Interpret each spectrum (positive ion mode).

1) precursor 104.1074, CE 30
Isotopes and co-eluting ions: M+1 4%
strong (>30%): 104.108 [precursor]
medium (5-30%): 60.082 [C3H10N+ (C2H4O lost)]
weak (<5%): 58.066 [C3H8N+ (C2H6O lost)]
Annotation?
[M]+ of C5H14NO; probably Choline, C[N+](C)(C)CCO or a near isomer. Likely class: Organonitrogen compounds. RT = 931 s.
Possible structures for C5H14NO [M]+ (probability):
Choline, C[N+](C)(C)CCO (0.39)
none of these (0.61)

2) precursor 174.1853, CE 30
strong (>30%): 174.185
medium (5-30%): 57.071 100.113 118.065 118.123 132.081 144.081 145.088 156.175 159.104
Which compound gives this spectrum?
Ion C10H24NO+, likely [M+H]+ of C10H23NO; structure open. The spectrum may be mixed. RT = 932 s

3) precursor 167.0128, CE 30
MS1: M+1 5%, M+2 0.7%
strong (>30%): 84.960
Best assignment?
Likely inorganic or metal-containing ion. RT = 932 s

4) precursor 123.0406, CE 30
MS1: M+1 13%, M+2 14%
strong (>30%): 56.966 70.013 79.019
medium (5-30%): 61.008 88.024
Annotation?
Reads as magnesium adduct ion (MgC4H7N2O+). RT = 932 s

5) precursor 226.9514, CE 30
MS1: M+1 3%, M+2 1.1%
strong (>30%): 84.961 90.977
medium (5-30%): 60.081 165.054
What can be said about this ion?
Likely inorganic or metal-containing ion. RT = 932 s

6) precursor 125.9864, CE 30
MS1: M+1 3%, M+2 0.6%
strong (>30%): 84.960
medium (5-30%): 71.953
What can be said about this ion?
Likely inorganic or metal-containing ion. RT = 933 s

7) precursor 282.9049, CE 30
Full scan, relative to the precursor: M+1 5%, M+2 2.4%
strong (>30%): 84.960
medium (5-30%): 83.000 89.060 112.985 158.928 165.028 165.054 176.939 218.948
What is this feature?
Likely inorganic or metal-containing ion. RT = 934 s

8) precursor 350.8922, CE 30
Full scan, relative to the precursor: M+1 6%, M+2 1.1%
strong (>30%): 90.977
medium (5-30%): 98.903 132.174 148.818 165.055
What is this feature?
Likely inorganic or metal-containing ion. RT = 934 s

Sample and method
Organism: Homo sapiens
MS platform: Thermo Q Exactive Orbitrap
Material: cultured cells
Treatment: normoxia (control)
Method: positive mode, reversed phase
Time: 24 h
Strain: 5637 bladder cancer cell line
Run details: sample source: 5637 cells
Data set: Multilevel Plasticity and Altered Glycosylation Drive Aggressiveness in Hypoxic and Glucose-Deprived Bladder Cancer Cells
